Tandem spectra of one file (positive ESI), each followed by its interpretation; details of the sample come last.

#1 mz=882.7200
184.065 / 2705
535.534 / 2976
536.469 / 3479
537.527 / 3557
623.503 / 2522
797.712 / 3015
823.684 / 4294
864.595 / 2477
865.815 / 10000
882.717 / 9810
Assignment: Best ion formula, uncertain: C52H99NO7P+. What was isolated is the M+2 isotope of that ion. Retention time: 64.6 min.

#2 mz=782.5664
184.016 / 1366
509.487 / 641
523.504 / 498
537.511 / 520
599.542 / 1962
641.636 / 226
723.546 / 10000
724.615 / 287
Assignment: Best ion formula, uncertain: C42H82NNaO8P+. This scan alone may not settle the call. Much of the strong signal is not assigned to this ion. Retention time: 62.2 min.

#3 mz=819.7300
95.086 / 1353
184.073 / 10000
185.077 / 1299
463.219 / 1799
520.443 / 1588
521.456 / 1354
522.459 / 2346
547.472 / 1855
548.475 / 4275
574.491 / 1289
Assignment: Fragments with one fitting formula: 95.086 C7H11+. Retention time: 64.5 min.

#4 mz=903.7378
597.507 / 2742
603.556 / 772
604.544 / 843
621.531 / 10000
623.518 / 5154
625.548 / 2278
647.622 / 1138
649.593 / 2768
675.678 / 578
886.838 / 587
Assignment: Composition C57H100NaO6+; not identified further. This scan alone may not settle the call. Retention time: 66.6 min.

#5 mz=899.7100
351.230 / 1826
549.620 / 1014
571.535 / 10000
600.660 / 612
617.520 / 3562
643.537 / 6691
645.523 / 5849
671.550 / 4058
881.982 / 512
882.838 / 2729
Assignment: Composition C57H96NaO6+; not identified further. This scan alone may not settle the call. Retention time: 65.4 min.

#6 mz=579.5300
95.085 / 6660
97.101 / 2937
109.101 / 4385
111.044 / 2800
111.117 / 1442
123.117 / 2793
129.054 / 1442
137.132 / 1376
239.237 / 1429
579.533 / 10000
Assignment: Best ion formula, uncertain: C37H71O4+. Retention time: 63.9 min.
Assigned peaks: 95.085 C7H11+; 97.101 C7H13+; 109.101 C8H13+; 111.044 C6H7O2+; 111.117 C8H15+; 123.117 C9H15+; 129.054 C6H9O3+; 137.132 C10H17+; 239.237 C16H31O+; 579.533 C37H71O4+ precursor

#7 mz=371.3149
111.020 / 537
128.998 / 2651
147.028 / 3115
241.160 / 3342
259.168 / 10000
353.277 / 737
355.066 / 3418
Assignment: Composition C22H43O4+; not identified further. This scan alone may not settle the call. Much of the strong signal is not assigned to this ion. Retention time: 62.4 min.

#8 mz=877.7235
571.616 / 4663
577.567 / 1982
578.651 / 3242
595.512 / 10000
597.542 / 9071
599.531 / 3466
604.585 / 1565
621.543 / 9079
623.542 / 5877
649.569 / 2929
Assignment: Composition C55H98NaO6+; not identified further. This scan alone may not settle the call. Retention time: 66.5 min.

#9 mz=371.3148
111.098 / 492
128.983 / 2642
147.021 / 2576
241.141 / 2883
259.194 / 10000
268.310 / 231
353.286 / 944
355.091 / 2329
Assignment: Composition C22H43O4+; not identified further. This scan alone may not settle the call. Much of the strong signal is not assigned to this ion. Retention time: 66.5 min.

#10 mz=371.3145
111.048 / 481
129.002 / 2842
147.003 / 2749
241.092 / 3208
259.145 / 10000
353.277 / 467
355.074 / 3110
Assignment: Composition C22H43O4+; not identified further. This scan alone may not settle the call. Much of the strong signal is not assigned to this ion. Retention time: 61.3 min.

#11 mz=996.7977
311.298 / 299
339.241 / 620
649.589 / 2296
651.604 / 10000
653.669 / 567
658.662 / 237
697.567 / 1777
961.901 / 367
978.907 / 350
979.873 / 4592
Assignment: Best ion formula, uncertain: C65H106NO6+. This scan alone may not settle the call. Retention time: 65.4 min.

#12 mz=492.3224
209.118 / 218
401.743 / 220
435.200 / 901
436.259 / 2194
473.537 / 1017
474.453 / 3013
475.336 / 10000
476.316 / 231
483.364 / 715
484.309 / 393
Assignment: Best ion formula, uncertain: C28H47NO4P+. Another ion of the same compound would help confirm this. Much of the strong signal is not assigned to this ion. Retention time: 61.3 min.

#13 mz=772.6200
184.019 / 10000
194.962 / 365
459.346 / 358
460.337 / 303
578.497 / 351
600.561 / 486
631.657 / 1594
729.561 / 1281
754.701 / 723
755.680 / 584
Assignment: Best ion formula, uncertain: C44H87NO7P+. This scan alone may not settle the call. Much of the strong signal is not assigned to this ion. Retention time: 61.8 min.

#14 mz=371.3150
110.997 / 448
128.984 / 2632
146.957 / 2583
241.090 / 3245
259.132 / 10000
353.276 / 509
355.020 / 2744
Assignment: Composition C22H43O4+; not identified further. This scan alone may not settle the call. Much of the strong signal is not assigned to this ion. Retention time: 65.0 min.

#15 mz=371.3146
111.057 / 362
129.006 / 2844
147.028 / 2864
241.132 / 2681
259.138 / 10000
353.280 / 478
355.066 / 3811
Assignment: Composition C22H43O4+; not identified further. This scan alone may not settle the call. Much of the strong signal is not assigned to this ion. Retention time: 63.8 min.

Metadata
Organism or sample type: Homo sapiens
Acquired on: LTQ Orbitrap Velos
Preparation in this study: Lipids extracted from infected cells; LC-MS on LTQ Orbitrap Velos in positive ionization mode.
Treatment: mock infection
Dose: MOI 5
Strain: 2B4
Time: 12 h post-infection
Method: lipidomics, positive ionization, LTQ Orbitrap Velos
Material: cells
Project: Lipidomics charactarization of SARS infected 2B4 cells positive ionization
